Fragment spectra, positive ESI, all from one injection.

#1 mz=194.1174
194.1174=999 [precursor]
135.0439=677 [C8H7O2+]
58.0655=204 [C3H8N+]
136.0472=32
107.0489=27 [C7H7O+]
ID: [M]+ of C11H16NO2; best candidate, uncertain: (4-carboxyphenyl)methyl-trimethylazanium, C[N+](C)(C)Cc1ccc(C(=O)O)cc1. tR 16 s.
Ranked candidates for C11H16NO2 [M]+: (4-carboxyphenyl)methyl-trimethylazanium, C[N+](C)(C)Cc1ccc(C(=O)O)cc1, p=58%; (3-carboxyphenyl)methyl-trimethylazanium, C[N+](C)(C)Cc1cccc(C(=O)O)c1, p=6%; other, p=36%

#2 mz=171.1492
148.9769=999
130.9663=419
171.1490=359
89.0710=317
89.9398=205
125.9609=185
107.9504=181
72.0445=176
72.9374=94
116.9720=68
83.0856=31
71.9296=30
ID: Tentative composition C9H19N2O+. Some main peaks are unassigned, so the spectrum may be mixed. tR 32 s.

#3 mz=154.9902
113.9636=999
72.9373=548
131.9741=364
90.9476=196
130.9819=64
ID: Reads as inorganic or metal-containing ion. tR 27 s.

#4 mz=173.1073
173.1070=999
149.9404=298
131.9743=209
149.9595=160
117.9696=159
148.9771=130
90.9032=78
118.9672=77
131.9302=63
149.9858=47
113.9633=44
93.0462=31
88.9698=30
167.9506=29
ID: Reads as inorganic or metal-containing ion. This scan alone may not settle the call. tR 23 s.

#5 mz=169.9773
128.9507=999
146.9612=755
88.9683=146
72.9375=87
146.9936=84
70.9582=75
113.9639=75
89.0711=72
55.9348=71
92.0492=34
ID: Reads as inorganic or metal-containing ion. tR 23 s.

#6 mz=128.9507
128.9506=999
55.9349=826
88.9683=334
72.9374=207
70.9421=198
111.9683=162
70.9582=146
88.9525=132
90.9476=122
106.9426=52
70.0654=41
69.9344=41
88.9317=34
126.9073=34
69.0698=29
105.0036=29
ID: Reads as inorganic or metal-containing ion. tR 27 s.

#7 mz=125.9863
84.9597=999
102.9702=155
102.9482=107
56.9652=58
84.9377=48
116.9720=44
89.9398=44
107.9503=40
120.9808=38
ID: Reads as inorganic or metal-containing ion. tR 21 s.

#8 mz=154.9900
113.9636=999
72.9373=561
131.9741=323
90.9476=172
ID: Reads as inorganic or metal-containing ion. tR 16 s.

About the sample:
Organism: Rattus
Mass spectrometer: Q Exactive
Study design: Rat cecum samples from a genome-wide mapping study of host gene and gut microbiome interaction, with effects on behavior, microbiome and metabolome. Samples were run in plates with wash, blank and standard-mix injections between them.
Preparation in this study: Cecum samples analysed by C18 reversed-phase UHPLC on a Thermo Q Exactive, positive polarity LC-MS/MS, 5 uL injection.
Run type: standard
Method: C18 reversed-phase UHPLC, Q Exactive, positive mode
Material: standard mix
Project: SEED - Rat Cecum
Keywords: SEED, CMI, rat, cecum
